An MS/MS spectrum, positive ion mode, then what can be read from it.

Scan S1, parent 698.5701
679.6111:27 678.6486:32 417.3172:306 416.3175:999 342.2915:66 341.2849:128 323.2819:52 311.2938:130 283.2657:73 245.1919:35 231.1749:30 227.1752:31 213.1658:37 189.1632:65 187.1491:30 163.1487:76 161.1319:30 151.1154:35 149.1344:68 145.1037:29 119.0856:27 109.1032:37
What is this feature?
Likely formula C44H75NO5 ([M+H]+, ion C44H76NO5+). Likely class: Steroids and steroid derivatives. RT = 9.3 min.
Structure candidates for C44H75NO5 [M+H]+, most likely first: CCCCCCCCC=CCCCCCCCC(=O)OC1CCC2(C)C(CCC3C2CCC2(C)C(C(C)CCC(=O)NCC(=O)O)CCC32)C1 0.49 | something else 0.51
Fragment ions: m/z 416.3175 C26H42NO3+ | m/z 341.2849 C24H37O+ | m/z 283.2657 C18H35O2+ | m/z 163.1487 C12H19+

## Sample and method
Source: Homo sapiens
Acquired on: maXis
This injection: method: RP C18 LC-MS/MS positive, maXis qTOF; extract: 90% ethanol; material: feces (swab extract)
Data set: AMG 500 antibiotics 09222016
Keywords: Fecal, American Gut, antibiotic
Accession: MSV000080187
